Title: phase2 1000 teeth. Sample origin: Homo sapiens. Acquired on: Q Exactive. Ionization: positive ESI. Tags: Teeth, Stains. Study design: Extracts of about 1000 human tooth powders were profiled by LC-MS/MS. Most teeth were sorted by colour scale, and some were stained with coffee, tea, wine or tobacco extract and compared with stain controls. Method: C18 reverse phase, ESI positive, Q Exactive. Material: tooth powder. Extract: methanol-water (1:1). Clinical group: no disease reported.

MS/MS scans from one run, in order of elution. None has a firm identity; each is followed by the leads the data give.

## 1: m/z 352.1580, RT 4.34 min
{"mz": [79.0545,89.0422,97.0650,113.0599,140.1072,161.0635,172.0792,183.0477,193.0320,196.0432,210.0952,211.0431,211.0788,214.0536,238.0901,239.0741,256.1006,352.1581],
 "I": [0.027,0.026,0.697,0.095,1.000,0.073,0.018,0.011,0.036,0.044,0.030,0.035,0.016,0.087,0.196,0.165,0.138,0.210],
 "ann": ["","","C6H9O+","C6H9O2+","C8H14NO+","C7H13O2S+","","","","C9H10NO2S+","","","","C9H12NO3S+","C12H16NO2S+","C12H15O3S+","C12H18NO3S+ (C6H8O lost)","precursor"]}
ID: C18H26NO4S+; most likely C18H25NO4S as [M+H]+. No structure assigned. Estimated probability 0.73.

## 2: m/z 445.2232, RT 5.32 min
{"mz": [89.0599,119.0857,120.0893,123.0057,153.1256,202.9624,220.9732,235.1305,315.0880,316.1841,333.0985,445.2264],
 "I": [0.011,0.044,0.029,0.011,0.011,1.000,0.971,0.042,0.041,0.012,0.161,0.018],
 "ann": ["","C9H11+","","","","C4H4NaO6S+","C4H6NaO7S+","C12H20NaO3+","C12H20NaO6S+","","C12H22NaO7S+","precursor"]}
ID: [M+Na]+ of C20H38O7S, probably Docusate, CCCCC(CC)COC(=O)CC(C(=O)OCC(CC)CCCC)S(=O)(=O)O. Estimated probability 0.90.
Possible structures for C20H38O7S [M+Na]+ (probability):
Docusate, CCCCC(CC)COC(=O)CC(C(=O)OCC(CC)CCCC)S(=O)(=O)O 0.90
other 0.10

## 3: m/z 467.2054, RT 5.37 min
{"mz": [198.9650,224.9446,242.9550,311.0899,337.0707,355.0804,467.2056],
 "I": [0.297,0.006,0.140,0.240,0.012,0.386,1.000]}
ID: Candidate ion formulas, none certain: C20H36O10P+ 0.21.

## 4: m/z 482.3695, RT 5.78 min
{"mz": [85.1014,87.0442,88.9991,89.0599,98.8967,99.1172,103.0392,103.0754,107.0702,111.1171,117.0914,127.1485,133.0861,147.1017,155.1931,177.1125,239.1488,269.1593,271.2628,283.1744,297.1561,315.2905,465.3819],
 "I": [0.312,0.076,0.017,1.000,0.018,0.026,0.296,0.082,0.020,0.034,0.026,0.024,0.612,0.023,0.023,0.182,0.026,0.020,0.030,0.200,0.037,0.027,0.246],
 "ann": ["C6H13+","C4H7O2+","","C4H9O2+","","","C4H7O3+","C5H11O2+","","","","","C6H13O3+","","","C8H17O4+","","","","C12H27O7+","","",""]}
ID: C24H52NO8+; most likely C24H48O8 as [M+NH4]+. No structure assigned. Estimated probability 0.82.
Possible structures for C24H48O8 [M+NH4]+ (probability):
3,6,9,12,15,18-Hexaoxatriacontanoic acid, CCCCCCCCCCCCOCCOCCOCCOCCOCCOCC(=O)O 0.24
other 0.76

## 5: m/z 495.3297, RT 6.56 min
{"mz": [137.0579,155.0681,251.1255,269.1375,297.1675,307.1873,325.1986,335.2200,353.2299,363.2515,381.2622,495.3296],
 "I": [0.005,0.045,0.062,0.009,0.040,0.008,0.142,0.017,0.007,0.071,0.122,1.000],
 "ann": ["","C6H12NaO3+","C12H20NaO4+","","C14H26NaO5+","C16H28NaO4+","C16H30NaO5+","C18H32NaO4+","C18H34NaO5+","C20H36NaO4+","","precursor"]}
ID: C26H48NaO7+; most likely C26H48O7 as [M+Na]+. No structure assigned. Another ion of the same compound would help confirm this. Estimated probability 0.76.
